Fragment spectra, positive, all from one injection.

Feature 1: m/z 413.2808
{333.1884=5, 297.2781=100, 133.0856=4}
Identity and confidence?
Ranked ion formulas (unconfirmed): C25H37N2O3+ 0.19. RT = 8.5 min

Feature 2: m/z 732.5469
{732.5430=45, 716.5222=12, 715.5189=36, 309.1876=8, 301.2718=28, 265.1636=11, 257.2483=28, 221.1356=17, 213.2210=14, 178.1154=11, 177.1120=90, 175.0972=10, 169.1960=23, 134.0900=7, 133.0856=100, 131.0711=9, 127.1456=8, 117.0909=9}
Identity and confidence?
Likely CCCCCCCCCCCCOCCOCCOCCOCCOCCOCCOCCOCCOCCOCCOCCOCCO or a close isomer (C36H74O13, [M+NH4]+). Likely class: Organooxygen compounds. RT = 8.5 min.
Chance of each structure for C36H74O13 [M+NH4]+: CCCCCCCCCCCCOCCOCCOCCOCCOCCOCCOCCOCCOCCOCCOCCOCCO 0.75; other 0.25
Assigned peaks: m/z 117.0909 C6H13O2+; m/z 131.0711 C6H11O3+; m/z 169.1960 C12H25+; m/z 175.0972 C8H15O4+; m/z 213.2210 C14H29O+; m/z 221.1356 C10H21O5+; m/z 257.2483 C16H33O2+; m/z 265.1636 C12H25O6+; m/z 301.2718 C18H37O3+; m/z 715.5189 C36H75O13+ (NH3 lost); m/z 732.5430 C36H78NO13+ (precursor)

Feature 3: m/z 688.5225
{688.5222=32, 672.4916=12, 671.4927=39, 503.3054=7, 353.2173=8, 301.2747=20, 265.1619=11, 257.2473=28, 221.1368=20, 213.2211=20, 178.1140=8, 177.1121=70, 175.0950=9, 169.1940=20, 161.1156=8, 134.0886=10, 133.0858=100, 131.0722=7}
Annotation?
[M+NH4]+ of C34H70O12; a weak lead is CCCCCCCCCCCCOCCOCCOCCOCCOCCOCCOCCOCCOCCOCCOCCO or something close to it. Likely class: Organooxygen compounds. RT = 8.5 min.
Chance of each structure for C34H70O12 [M+NH4]+: CCCCCCCCCCCCOCCOCCOCCOCCOCCOCCOCCOCCOCCOCCOCCO 0.61; other 0.39
Assigned peaks: m/z 161.1156 C8H17O3+; m/z 169.1940 C12H25+; m/z 175.0950 C8H15O4+; m/z 213.2211 C14H29O+; m/z 221.1368 C10H21O5+; m/z 257.2473 C16H33O2+; m/z 265.1619 C12H25O6+; m/z 301.2747 C18H37O3+; m/z 353.2173 C16H33O8+; m/z 503.3054 C22H47O12+; m/z 671.4927 C34H71O12+ (NH3 lost); m/z 672.4916 C33H70NO12+ (CH4 lost); m/z 688.5222 C34H74NO12+ (precursor)

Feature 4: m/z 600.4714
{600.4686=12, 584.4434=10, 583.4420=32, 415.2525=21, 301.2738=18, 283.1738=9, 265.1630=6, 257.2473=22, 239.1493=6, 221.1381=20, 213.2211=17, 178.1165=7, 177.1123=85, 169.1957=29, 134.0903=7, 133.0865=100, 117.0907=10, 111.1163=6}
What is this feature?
[M+NH4]+ of C30H62O10; a weak lead is Polidocanol, CCCCCCCCCCCCOCCOCCOCCOCCOCCOCCOCCOCCOCCO or something close to it. Likely class: Organooxygen compounds. RT = 8.6 min.
Chance of each structure for C30H62O10 [M+NH4]+: Polidocanol, CCCCCCCCCCCCOCCOCCOCCOCCOCCOCCOCCOCCOCCO 0.58; other 0.42
Assigned peaks: m/z 111.1163 C8H15+; m/z 117.0907 C6H13O2+; m/z 169.1957 C12H25+; m/z 213.2211 C14H29O+; m/z 221.1381 C10H21O5+; m/z 239.1493 C10H23O6+; m/z 257.2473 C16H33O2+; m/z 265.1630 C12H25O6+; m/z 283.1738 C12H27O7+; m/z 301.2738 C18H37O3+; m/z 415.2525 C18H39O10+; m/z 583.4420 C30H63O10+ (NH3 lost); m/z 600.4686 C30H66NO10+ (precursor)

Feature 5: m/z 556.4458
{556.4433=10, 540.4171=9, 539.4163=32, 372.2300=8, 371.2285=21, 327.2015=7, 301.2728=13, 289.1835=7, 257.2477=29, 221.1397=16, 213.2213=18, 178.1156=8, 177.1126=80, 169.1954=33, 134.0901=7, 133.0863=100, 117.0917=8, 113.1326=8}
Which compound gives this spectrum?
[M+NH4]+ of C28H58O9; a weak lead is Octaethylene glycol monododecyl ether, CCCCCCCCCCCCOCCOCCOCCOCCOCCOCCOCCOCCO or something close to it. Likely class: Organooxygen compounds. RT = 8.6 min.
Chance of each structure for C28H58O9 [M+NH4]+: Octaethylene glycol monododecyl ether, CCCCCCCCCCCCOCCOCCOCCOCCOCCOCCOCCOCCO 0.60; other 0.40
Assigned peaks: m/z 113.1326 C8H17+; m/z 117.0917 C6H13O2+; m/z 169.1954 C12H25+; m/z 213.2213 C14H29O+; m/z 221.1397 C10H21O5+; m/z 257.2477 C16H33O2+; m/z 301.2728 C18H37O3+; m/z 327.2015 C14H31O8+; m/z 371.2285 C16H35O9+; m/z 539.4163 C28H59O9+ (NH3 lost); m/z 556.4433 C28H62NO9+ (precursor)

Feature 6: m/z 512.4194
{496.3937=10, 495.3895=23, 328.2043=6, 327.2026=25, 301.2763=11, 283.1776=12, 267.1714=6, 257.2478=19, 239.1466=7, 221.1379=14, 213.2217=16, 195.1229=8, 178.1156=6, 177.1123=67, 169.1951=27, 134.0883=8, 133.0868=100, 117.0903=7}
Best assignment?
[M+NH4]+ of C26H54O8; a weak lead is Dodecylheptaglycol, CCCCCCCCCCCCOCCOCCOCCOCCOCCOCCOCCO or something close to it. Likely class: Organooxygen compounds. RT = 8.6 min.
Chance of each structure for C26H54O8 [M+NH4]+: Dodecylheptaglycol, CCCCCCCCCCCCOCCOCCOCCOCCOCCOCCOCCO 0.64; other 0.36
Assigned peaks: m/z 117.0903 C6H13O2+; m/z 169.1951 C12H25+; m/z 195.1229 C8H19O5+; m/z 213.2217 C14H29O+; m/z 221.1379 C10H21O5+; m/z 239.1466 C10H23O6+; m/z 257.2478 C16H33O2+; m/z 283.1776 C12H27O7+; m/z 327.2026 C14H31O8+; m/z 495.3895 C26H55O8+ (NH3 lost)

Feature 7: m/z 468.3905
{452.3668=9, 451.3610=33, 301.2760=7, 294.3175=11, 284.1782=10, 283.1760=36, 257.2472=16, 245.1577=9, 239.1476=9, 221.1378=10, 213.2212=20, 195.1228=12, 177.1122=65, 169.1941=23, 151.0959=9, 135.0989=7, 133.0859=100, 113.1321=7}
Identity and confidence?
[M+NH4]+ of C24H50O7; a weak lead is Hexaethylene glycol monododecyl ether, CCCCCCCCCCCCOCCOCCOCCOCCOCCOCCO or something close to it. Likely class: Organooxygen compounds. RT = 8.7 min.
Chance of each structure for C24H50O7 [M+NH4]+: Hexaethylene glycol monododecyl ether, CCCCCCCCCCCCOCCOCCOCCOCCOCCOCCO 0.53; other 0.47
Assigned peaks: m/z 113.1321 C8H17+; m/z 151.0959 C6H15O4+; m/z 169.1941 C12H25+; m/z 195.1228 C8H19O5+; m/z 213.2212 C14H29O+; m/z 239.1476 C10H23O6+; m/z 257.2472 C16H33O2+; m/z 283.1760 C12H27O7+; m/z 451.3610 C24H51O7+ (NH3 lost)

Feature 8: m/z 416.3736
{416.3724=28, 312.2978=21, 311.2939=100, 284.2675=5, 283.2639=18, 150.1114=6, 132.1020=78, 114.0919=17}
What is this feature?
[M+H]+ of C24H49NO4; a weak lead is CCCCCCCCCCCCCCCCCC(=O)OCCN(CCO)CCO or something close to it. Likely class: Fatty Acyls. RT = 8.8 min.
Chance of each structure for C24H49NO4 [M+H]+: CCCCCCCCCCCCCCCCCC(=O)OCCN(CCO)CCO 0.61; other 0.39
Assigned peaks: m/z 114.0919 C6H12NO+; m/z 132.1020 C6H14NO2+; m/z 150.1114 C6H16NO3+; m/z 283.2639 C18H35O2+; m/z 311.2939 C20H39O2+; m/z 416.3724 C24H50NO4+ (precursor)

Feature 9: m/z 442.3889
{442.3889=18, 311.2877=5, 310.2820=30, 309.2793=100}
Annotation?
Best ion formula, uncertain: C26H52NO4+. This scan alone may not settle the call. RT = 8.8 min.
Assigned peaks: m/z 309.2793 C20H37O2+; m/z 442.3889 C26H52NO4+ (precursor)

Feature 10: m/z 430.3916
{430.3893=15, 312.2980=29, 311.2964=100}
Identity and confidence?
[M]+ of C25H52NO4; a weak lead is bis(2-hydroxyethyl)-methyl-(2-octadecanoyloxyethyl)azanium, CCCCCCCCCCCCCCCCCC(=O)OCC[N+](C)(CCO)CCO or something close to it. RT = 8.8 min.
Chance of each structure: bis(2-hydroxyethyl)-methyl-(2-octadecanoyloxyethyl)azanium, CCCCCCCCCCCCCCCCCC(=O)OCC[N+](C)(CCO)CCO as [M]+ 0.62; 2-(2-prop-2-enoxyethoxy)ethyl octadecanoate, C=CCOCCOCCOC(=O)CCCCCCCCCCCCCCCCC as [M+NH4]+ 0.04; 2-[2-[2-(methylamino)ethoxy]ethoxy]ethyl octadecanoate, CCCCCCCCCCCCCCCCCC(=O)OCCOCCOCCNC as [M+H]+ 0.03; other 0.31
Assigned peaks: m/z 311.2964 C20H39O2+; m/z 430.3893 C25H52NO4+ (precursor)

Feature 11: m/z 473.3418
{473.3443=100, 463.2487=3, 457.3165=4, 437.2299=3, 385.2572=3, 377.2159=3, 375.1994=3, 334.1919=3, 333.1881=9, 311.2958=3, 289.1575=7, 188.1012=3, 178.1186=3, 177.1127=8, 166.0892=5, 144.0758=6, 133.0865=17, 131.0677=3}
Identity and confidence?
Ion C24H50NaO7+, likely [M+Na]+ of C24H50O7; structure open. Likely class: Organooxygen compounds. This ion alone may not settle the call. RT = 8.8 min.
Assigned peaks: m/z 311.2958 C20H39O2+; m/z 333.1881 C14H30NaO7+; m/z 385.2572 C19H38NaO6+ (C5H12O lost); m/z 457.3165 C23H46NaO7+ (CH4 lost); m/z 473.3443 C24H50NaO7+ (precursor)

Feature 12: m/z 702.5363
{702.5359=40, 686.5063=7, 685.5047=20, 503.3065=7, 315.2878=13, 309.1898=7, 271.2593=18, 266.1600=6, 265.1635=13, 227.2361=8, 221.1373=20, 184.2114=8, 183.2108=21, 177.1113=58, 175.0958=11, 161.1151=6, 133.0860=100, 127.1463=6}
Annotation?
[M+NH4]+ of C35H72O12; a weak lead is CCCCCCCCCCCCCOCCOCCOCCOCCOCCOCCOCCOCCOCCOCCOCCO or something close to it. Likely class: Organooxygen compounds. RT = 9.0 min.
Chance of each structure for C35H72O12 [M+NH4]+: CCCCCCCCCCCCCOCCOCCOCCOCCOCCOCCOCCOCCOCCOCCOCCO 0.41; CC(C)CCCCCCCCCCOCCOCCOCCOCCOCCOCCOCCOCCOCCOCCOCCO 0.07; other 0.52
Assigned peaks: m/z 127.1463 C9H19+; m/z 175.0958 C8H15O4+; m/z 183.2108 C13H27+; m/z 221.1373 C10H21O5+; m/z 227.2361 C15H31O+; m/z 265.1635 C12H25O6+; m/z 266.1600 C11H24NO6+; m/z 309.1898 C14H29O7+; m/z 315.2878 C19H39O3+; m/z 503.3065 C22H47O12+; m/z 685.5047 C35H73O12+ (NH3 lost); m/z 702.5359 C35H76NO12+ (precursor)

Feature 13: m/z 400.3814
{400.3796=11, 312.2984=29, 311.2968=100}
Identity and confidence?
[M]+ of C24H50NO3; a weak lead is 2-hydroxyethyl-dimethyl-(2-octadecanoyloxyethyl)azanium, CCCCCCCCCCCCCCCCCC(=O)OCC[N+](C)(C)CCO or something close to it. RT = 9.0 min.
Chance of each structure for C24H50NO3 [M]+: 2-hydroxyethyl-dimethyl-(2-octadecanoyloxyethyl)azanium, CCCCCCCCCCCCCCCCCC(=O)OCC[N+](C)(C)CCO 0.59; other 0.41
Assigned peaks: m/z 311.2968 C20H39O2+ (C4H11NO lost); m/z 400.3796 C24H50NO3+ (precursor)

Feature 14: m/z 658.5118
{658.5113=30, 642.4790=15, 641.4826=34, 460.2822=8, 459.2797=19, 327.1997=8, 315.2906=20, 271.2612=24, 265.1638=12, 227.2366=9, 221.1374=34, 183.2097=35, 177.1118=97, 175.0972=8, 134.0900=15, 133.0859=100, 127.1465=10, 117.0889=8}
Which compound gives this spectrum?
[M+NH4]+ of C33H68O11; a weak lead is C13-Alcohol-10-ethoxylate, CCCCCCCCCCCCCOCCOCCOCCOCCOCCOCCOCCOCCOCCOCCO or something close to it. Likely class: Organooxygen compounds. RT = 9.0 min.
Chance of each structure for C33H68O11 [M+NH4]+: C13-Alcohol-10-ethoxylate, CCCCCCCCCCCCCOCCOCCOCCOCCOCCOCCOCCOCCOCCOCCO 0.41; CC(C)CCCCCCCCCCOCCOCCOCCOCCOCCOCCOCCOCCOCCOCCO 0.04; other 0.55
Assigned peaks: m/z 127.1465 C9H19+; m/z 175.0972 C8H15O4+; m/z 183.2097 C13H27+; m/z 221.1374 C10H21O5+; m/z 227.2366 C15H31O+; m/z 265.1638 C12H25O6+; m/z 271.2612 C17H35O2+; m/z 315.2906 C19H39O3+; m/z 327.1997 C14H31O8+; m/z 459.2797 C20H43O11+; m/z 641.4826 C33H69O11+ (NH3 lost); m/z 642.4790 C32H68NO11+ (CH4 lost); m/z 658.5113 C33H72NO11+ (precursor)

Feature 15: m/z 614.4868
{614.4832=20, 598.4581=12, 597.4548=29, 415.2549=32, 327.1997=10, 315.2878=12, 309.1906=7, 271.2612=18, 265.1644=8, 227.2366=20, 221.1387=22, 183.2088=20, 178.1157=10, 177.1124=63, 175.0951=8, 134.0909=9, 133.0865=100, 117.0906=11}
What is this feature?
[M+NH4]+ of C31H64O10; a weak lead is CCCCCCCCCCCCCOCCOCCOCCOCCOCCOCCOCCOCCOCCO or something close to it. Likely class: Organooxygen compounds. RT = 9.0 min.
Chance of each structure for C31H64O10 [M+NH4]+: CCCCCCCCCCCCCOCCOCCOCCOCCOCCOCCOCCOCCOCCO 0.37; CC(C)CCCCCCCCCCOCCOCCOCCOCCOCCOCCOCCOCCOCCO 0.06; CCCCCCCCCCC(C)COCCOCCOCCOCCOCCOCCOCCOCCOCCO 0.04; other 0.53
Assigned peaks: m/z 117.0906 C6H13O2+; m/z 175.0951 C8H15O4+; m/z 183.2088 C13H27+; m/z 221.1387 C10H21O5+; m/z 227.2366 C15H31O+; m/z 265.1644 C12H25O6+; m/z 271.2612 C17H35O2+; m/z 309.1906 C14H29O7+; m/z 315.2878 C19H39O3+; m/z 327.1997 C14H31O8+; m/z 415.2549 C18H39O10+; m/z 597.4548 C31H65O10+ (NH3 lost); m/z 614.4832 C31H68NO10+ (precursor)

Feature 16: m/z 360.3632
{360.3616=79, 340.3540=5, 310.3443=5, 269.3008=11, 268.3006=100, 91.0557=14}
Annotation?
Likely Cetalkonium, CCCCCCCCCCCCCCCC[N+](C)(C)Cc1ccccc1 or a close isomer (C25H46N, [M]+). RT = 9.1 min.
Chance of each structure for C25H46N [M]+: Cetalkonium, CCCCCCCCCCCCCCCC[N+](C)(C)Cc1ccccc1 0.83; other 0.17
Assigned peaks: m/z 91.0557 C7H7+; m/z 268.3006 C18H38N+ (C7H8 lost); m/z 310.3443 C21H44N+ (C4H2 lost); m/z 360.3616 C25H46N+ (precursor)

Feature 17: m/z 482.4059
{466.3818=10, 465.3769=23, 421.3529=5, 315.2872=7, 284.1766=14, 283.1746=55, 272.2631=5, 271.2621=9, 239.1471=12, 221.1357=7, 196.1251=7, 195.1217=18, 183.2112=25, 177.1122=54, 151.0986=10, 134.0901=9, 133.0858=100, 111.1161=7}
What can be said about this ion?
Ion C25H56NO7+, likely [M+NH4]+ of C25H52O7; structure open. RT = 9.1 min.
Chance of each structure for C25H52O7 [M+NH4]+: CCCCCCCCCCCCCOCCOCCOCCOCCOCCOCCO 0.24; CCCCCCCCCCCC(C)OCCOCCOCCOCCOCCOCCO (in silico) 0.08; other 0.68
Assigned peaks: m/z 111.1161 C8H15+; m/z 183.2112 C13H27+; m/z 195.1217 C8H19O5+; m/z 239.1471 C10H23O6+; m/z 283.1746 C12H27O7+; m/z 421.3529 C23H49O6+ (C2H7NO lost); m/z 465.3769 C25H53O7+ (NH3 lost)

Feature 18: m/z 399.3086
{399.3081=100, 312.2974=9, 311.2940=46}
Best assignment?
[M+Na]+ of C21H44O5; a weak lead is 2-[2-[2-(2-tridecan-7-yloxyethoxy)ethoxy]ethoxy]ethanol, CCCCCCC(CCCCCC)OCCOCCOCCOCCO or something close to it. Likely class: Organooxygen compounds. This ion alone may not settle the call. RT = 9.2 min.
Assigned peaks: m/z 311.2940 C20H39O2+ (CH5NaO3 lost); m/z 399.3081 C21H44NaO5+ (precursor)

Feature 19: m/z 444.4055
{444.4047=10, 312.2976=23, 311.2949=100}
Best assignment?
Best ion formula, uncertain: C26H54NO4+. RT = 9.3 min.
Chance of each structure for C26H54NO4 [M]+: CCCCCCCCCCCCCCCCCC(=O)OCC[N+](C)(C)CCOCCO (in silico) 0.11; other 0.89
Assigned peaks: m/z 311.2949 C20H39O2+; m/z 444.4047 C26H54NO4+ (precursor)

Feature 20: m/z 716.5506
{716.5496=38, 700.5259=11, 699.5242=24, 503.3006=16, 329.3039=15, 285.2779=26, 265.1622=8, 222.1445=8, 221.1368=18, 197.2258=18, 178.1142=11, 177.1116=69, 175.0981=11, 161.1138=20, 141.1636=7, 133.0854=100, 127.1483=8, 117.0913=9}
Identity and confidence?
Ion C36H78NO12+, likely [M+NH4]+ of C36H74O12; structure open. Likely class: Organooxygen compounds. RT = 9.4 min.
Chance of each structure for C36H74O12 [M+NH4]+: CCCCCCCCCCCCCCOCCOCCOCCOCCOCCOCCOCCOCCOCCOCCOCCO 0.43; other 0.57
Assigned peaks: m/z 117.0913 C6H13O2+; m/z 127.1483 C9H19+; m/z 141.1636 C10H21+; m/z 175.0981 C8H15O4+; m/z 197.2258 C14H29+; m/z 221.1368 C10H21O5+; m/z 265.1622 C12H25O6+; m/z 285.2779 C18H37O2+; m/z 329.3039 C20H41O3+; m/z 503.3006 C22H47O12+; m/z 699.5242 C36H75O12+ (NH3 lost); m/z 716.5496 C36H78NO12+ (precursor)

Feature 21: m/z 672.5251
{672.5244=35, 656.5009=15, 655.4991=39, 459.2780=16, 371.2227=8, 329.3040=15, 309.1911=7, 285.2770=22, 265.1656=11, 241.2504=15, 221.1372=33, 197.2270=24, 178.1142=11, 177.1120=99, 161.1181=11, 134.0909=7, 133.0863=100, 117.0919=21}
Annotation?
[M+NH4]+ of C34H70O11; a weak lead is CCCCCCCCCCCCCCOCCOCCOCCOCCOCCOCCOCCOCCOCCOCCO or something close to it. Likely class: Organooxygen compounds. RT = 9.5 min.
Chance of each structure for C34H70O11 [M+NH4]+: CCCCCCCCCCCCCCOCCOCCOCCOCCOCCOCCOCCOCCOCCOCCO 0.52; other 0.48
Assigned peaks: m/z 117.0919 C6H13O2+; m/z 161.1181 C8H17O3+; m/z 197.2270 C14H29+; m/z 221.1372 C10H21O5+; m/z 241.2504 C16H33O+; m/z 265.1656 C12H25O6+; m/z 285.2770 C18H37O2+; m/z 309.1911 C14H29O7+; m/z 329.3040 C20H41O3+; m/z 459.2780 C20H43O11+; m/z 655.4991 C34H71O11+ (NH3 lost); m/z 672.5244 C34H74NO11+ (precursor)

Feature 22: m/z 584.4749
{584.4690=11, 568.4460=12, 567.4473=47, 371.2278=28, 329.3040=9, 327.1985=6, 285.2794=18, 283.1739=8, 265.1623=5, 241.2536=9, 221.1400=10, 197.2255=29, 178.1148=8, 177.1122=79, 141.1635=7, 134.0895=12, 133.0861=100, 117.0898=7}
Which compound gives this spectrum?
[M+NH4]+ of C30H62O9; a weak lead is CCCCCCCCCCCCCCOCCOCCOCCOCCOCCOCCOCCOCCO or something close to it. Likely class: Organooxygen compounds. RT = 9.5 min.
Chance of each structure for C30H62O9 [M+NH4]+: CCCCCCCCCCCCCCOCCOCCOCCOCCOCCOCCOCCOCCO 0.52; other 0.48
Assigned peaks: m/z 117.0898 C6H13O2+; m/z 141.1635 C10H21+; m/z 197.2255 C14H29+; m/z 221.1400 C10H21O5+; m/z 241.2536 C16H33O+; m/z 265.1623 C12H25O6+; m/z 283.1739 C12H27O7+; m/z 285.2794 C18H37O2+; m/z 327.1985 C14H31O8+; m/z 371.2278 C16H35O9+; m/z 567.4473 C30H63O9+ (NH3 lost); m/z 568.4460 C29H62NO9+ (CH4 lost); m/z 584.4690 C30H66NO9+ (precursor)

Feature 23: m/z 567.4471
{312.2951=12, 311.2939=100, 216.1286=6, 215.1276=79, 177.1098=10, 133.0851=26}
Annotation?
Ion C30H63O9+, likely [M+H]+ of C30H62O9; structure open. This scan alone may not settle the call. RT = 9.5 min.
Chance of each structure for C30H62O9 [M+H]+: CCCCCCCCCCCCCCOCCOCCOCCOCCOCCOCCOCCOCCO 0.35; other 0.65
Assigned peaks: m/z 215.1276 C11H19O4+; m/z 311.2939 C20H39O2+

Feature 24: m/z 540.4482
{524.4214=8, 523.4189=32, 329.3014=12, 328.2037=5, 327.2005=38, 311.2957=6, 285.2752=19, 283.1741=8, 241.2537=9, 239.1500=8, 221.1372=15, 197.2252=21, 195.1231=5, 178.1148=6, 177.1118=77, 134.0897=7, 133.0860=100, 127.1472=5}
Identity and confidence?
Ion C28H62NO8+, likely [M+NH4]+ of C28H58O8; structure open. Likely class: Organooxygen compounds. This scan alone may not settle the call. RT = 9.6 min.
Chance of each structure for C28H58O8 [M+NH4]+: CCCCCCCCCCCCCCOCCOCCOCCOCCOCCOCCOCCO 0.36; other 0.64
Assigned peaks: m/z 127.1472 C9H19+; m/z 195.1231 C8H19O5+; m/z 197.2252 C14H29+; m/z 239.1500 C10H23O6+; m/z 241.2537 C16H33O+; m/z 283.1741 C12H27O7+; m/z 285.2752 C18H37O2+; m/z 327.2005 C14H31O8+; m/z 523.4189 C28H59O8+ (NH3 lost)

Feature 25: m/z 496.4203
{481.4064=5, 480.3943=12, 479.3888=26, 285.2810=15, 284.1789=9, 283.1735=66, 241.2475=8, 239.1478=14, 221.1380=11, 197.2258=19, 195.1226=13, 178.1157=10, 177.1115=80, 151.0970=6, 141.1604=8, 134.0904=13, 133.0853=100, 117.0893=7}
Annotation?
Ion C26H58NO7+, likely [M+NH4]+ of C26H54O7; structure open. This scan alone may not settle the call. RT = 9.6 min.
Chance of each structure for C26H54O7 [M+NH4]+: 3,6,9,12,15,18-Hexaoxadotriacontan-1-ol, CCCCCCCCCCCCCCOCCOCCOCCOCCOCCOCCO 0.47; other 0.53
Assigned peaks: m/z 117.0893 C6H13O2+; m/z 151.0970 C6H15O4+; m/z 195.1226 C8H19O5+; m/z 197.2258 C14H29+; m/z 239.1478 C10H23O6+; m/z 283.1735 C12H27O7+; m/z 479.3888 C26H55O7+ (NH3 lost)

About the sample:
Species named by the depositors: Homo sapiens
MS platform: maXis
Sample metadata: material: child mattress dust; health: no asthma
Dataset: Mattress Dust
Tags: asthma
